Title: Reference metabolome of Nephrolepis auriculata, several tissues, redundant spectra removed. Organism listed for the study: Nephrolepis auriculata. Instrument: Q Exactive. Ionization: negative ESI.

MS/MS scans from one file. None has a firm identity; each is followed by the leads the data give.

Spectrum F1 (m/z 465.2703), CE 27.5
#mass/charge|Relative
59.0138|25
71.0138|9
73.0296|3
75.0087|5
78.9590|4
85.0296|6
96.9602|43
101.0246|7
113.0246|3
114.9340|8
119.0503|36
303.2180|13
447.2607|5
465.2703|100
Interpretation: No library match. Formula: undetermined. Neutral losses: H2O to 447.2607, C6H10O5 to 303.2180. Low-mass fragments fit 119.0503 C8H7O-, 113.0246 C5H5O3-, 101.0246 C4H5O3-, 85.0296 C4H5O2-, 75.0087 C2H3O3-, 73.0296 C3H5O2-, 71.0138 C3H3O2-, 59.0138 C2H3O2-.

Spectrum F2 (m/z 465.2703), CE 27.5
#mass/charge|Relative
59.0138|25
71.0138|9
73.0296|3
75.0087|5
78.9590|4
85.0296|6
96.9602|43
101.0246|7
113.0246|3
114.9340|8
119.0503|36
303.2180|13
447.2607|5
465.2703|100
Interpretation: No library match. Formula: undetermined. Neutral losses: H2O to 447.2607, C6H10O5 to 303.2180. Low-mass fragments fit 119.0503 C8H7O-, 113.0246 C5H5O3-, 101.0246 C4H5O3-, 85.0296 C4H5O2-, 75.0087 C2H3O3-, 73.0296 C3H5O2-, 71.0138 C3H3O2-, 59.0138 C2H3O2-.

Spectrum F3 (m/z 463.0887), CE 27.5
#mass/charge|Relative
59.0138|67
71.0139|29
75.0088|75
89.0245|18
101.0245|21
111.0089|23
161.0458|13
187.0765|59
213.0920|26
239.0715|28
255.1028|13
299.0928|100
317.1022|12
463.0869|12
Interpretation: Best ion formula, uncertain: C21H19O12-. Estimated probability 0.85.
Peaks:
- 59.0138 = C2H3O2-
- 71.0139 = C3H3O2-
- 75.0088 = C2H3O3-
- 89.0245 = C3H5O3-
- 101.0245 = C4H5O3-
- 111.0089 = C5H3O3-
- 161.0458 = C6H9O5-
- 187.0765 = C12H11O2-
- 213.0920 = C14H13O2-
- 239.0715 = C15H11O3-
- 255.1028 = C16H15O3-
- 299.0928 = C17H15O5-
- 463.0869 = C21H19O12- precursor

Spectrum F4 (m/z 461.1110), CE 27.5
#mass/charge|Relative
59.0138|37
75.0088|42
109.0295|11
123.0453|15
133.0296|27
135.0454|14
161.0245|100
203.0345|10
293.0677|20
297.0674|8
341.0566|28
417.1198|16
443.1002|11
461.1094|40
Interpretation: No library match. Formula candidates: C13H26N4O10PS- 0.28. Low-mass fragments fit 123.0453 C7H7O2-, 109.0295 C6H5O2-, 75.0088 C2H3O3-, 59.0138 C2H3O2-.

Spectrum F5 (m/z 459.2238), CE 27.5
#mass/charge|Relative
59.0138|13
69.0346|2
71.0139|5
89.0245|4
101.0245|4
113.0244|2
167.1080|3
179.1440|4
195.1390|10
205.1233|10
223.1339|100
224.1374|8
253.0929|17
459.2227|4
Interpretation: Ion C22H35O10-, likely [M-H]- of C22H36O10; structure open. Estimated probability 0.86.
Peaks:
- 59.0138 = C2H3O2-
- 71.0139 = C3H3O2-
- 89.0245 = C3H5O3-
- 101.0245 = C4H5O3-
- 195.1390 = C12H19O2-
- 205.1233 = C13H17O2-
- 223.1339 = C13H19O3-
- 253.0929 = C9H17O8-
- 459.2227 = C22H35O10- precursor

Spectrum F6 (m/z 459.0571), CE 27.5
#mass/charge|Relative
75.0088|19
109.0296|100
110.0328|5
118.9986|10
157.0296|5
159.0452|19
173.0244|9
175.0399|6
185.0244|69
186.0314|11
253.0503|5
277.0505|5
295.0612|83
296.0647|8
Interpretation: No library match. Formula: undetermined. Low-mass fragments fit 109.0296 C6H5O2-, 75.0088 C2H3O3-.

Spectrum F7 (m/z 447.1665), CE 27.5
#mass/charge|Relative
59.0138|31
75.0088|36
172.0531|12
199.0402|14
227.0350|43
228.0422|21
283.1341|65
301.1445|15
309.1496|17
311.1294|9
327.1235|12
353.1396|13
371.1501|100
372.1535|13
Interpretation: Best ion formula, uncertain: C23H27O9-. Estimated probability 0.78.
Peaks:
- 59.0138 = C2H3O2-
- 75.0088 = C2H3O3-
- 172.0531 = C11H8O2-•
- 199.0402 = C12H7O3-
- 227.0350 = C13H7O4-
- 283.1341 = C18H19O3-
- 301.1445 = C18H21O4-
- 309.1496 = C20H21O3-
- 311.1294 = C19H19O4-
- 353.1396 = C21H21O5- (C2H6O4 lost)
- 371.1501 = C21H23O6- (C2H4O3 lost)

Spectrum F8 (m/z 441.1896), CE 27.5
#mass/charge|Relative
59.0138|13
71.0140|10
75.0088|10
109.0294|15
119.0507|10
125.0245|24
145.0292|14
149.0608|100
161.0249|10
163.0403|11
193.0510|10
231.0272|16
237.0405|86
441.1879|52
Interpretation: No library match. Formula: undetermined. Low-mass fragments fit 125.0245 C6H5O3-, 109.0294 C6H5O2-, 75.0088 C2H3O3-, 71.0140 C3H3O2-, 59.0138 C2H3O2-.

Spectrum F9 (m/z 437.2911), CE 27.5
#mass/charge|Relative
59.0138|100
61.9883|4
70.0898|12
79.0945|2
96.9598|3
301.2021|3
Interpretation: Ion C25H41O6-, likely [M-H]- of C25H42O6; structure open. Estimated probability 0.70.
Peaks:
- 59.0138 = C2H3O2-

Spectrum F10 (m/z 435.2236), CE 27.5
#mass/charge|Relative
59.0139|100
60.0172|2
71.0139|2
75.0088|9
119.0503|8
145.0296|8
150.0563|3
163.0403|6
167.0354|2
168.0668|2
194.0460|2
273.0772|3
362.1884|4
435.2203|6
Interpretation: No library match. Formula: undetermined. Low-mass fragments fit 119.0503 C8H7O-, 75.0088 C2H3O3-, 59.0139 C2H3O2-.

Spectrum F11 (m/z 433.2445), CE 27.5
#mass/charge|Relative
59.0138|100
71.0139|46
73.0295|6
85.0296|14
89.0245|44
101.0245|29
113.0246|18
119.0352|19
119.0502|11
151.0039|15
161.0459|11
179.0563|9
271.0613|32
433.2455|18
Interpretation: Ion C21H37O9-, likely [M-H]- of C21H38O9; structure open. Estimated probability 0.86.
Peaks:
- 59.0138 = C2H3O2-
- 71.0139 = C3H3O2-
- 73.0295 = C3H5O2-
- 85.0296 = C4H5O2-
- 89.0245 = C3H5O3-
- 101.0245 = C4H5O3-
- 113.0246 = C5H5O3-
- 119.0352 = C4H7O4-
- 119.0502 = C8H7O-
- 161.0459 = C6H9O5-
- 179.0563 = C6H11O6-
- 433.2455 = C21H37O9- precursor

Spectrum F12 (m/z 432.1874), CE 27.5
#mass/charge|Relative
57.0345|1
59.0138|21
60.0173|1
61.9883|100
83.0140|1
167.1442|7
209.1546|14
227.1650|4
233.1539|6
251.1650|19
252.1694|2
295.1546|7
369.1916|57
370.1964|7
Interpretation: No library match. Formula: undetermined. Low-mass fragments fit 167.1442 C11H19O-, 59.0138 C2H3O2-.

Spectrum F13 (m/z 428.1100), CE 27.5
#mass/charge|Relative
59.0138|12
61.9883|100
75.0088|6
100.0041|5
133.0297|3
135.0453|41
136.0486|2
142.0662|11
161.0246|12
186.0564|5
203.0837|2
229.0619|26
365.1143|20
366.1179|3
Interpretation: Likely metal adduct ion. Estimated probability 0.53.

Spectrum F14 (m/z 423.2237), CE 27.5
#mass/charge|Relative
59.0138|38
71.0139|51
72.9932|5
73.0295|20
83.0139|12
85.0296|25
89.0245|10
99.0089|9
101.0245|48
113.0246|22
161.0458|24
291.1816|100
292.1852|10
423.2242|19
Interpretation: Tentatively CCCCCCCCOC1OC(COC2OCC(O)C(O)C2O)C(O)C(O)C1O or a related isomer (C19H36O10, [M-H]-). Likely class: Fatty Acyls. Estimated probability 0.70.
Peaks:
- 59.0138 = C2H3O2-
- 71.0139 = C3H3O2-
- 72.9932 = C2HO3-
- 73.0295 = C3H5O2-
- 83.0139 = C4H3O2-
- 85.0296 = C4H5O2-
- 89.0245 = C3H5O3-
- 99.0089 = C4H3O3-
- 101.0245 = C4H5O3-
- 113.0246 = C5H5O3-
- 161.0458 = C6H9O5-
- 291.1816 = C14H27O6-
- 423.2242 = C19H35O10- precursor

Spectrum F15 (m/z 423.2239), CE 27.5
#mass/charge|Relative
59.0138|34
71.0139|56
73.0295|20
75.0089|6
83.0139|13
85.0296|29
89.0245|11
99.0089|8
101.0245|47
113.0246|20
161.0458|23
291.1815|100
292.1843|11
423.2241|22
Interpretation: Tentatively CCCCCCCCOC1OC(COC2OCC(O)C(O)C2O)C(O)C(O)C1O or a related isomer (C19H36O10, [M-H]-). Likely class: Fatty Acyls. Estimated probability 0.70.
Peaks:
- 59.0138 = C2H3O2-
- 71.0139 = C3H3O2-
- 73.0295 = C3H5O2-
- 75.0089 = C2H3O3-
- 83.0139 = C4H3O2-
- 85.0296 = C4H5O2-
- 89.0245 = C3H5O3-
- 99.0089 = C4H3O3-
- 101.0245 = C4H5O3-
- 113.0246 = C5H5O3-
- 161.0458 = C6H9O5-
- 291.1815 = C14H27O6-
- 423.2241 = C19H35O10- precursor
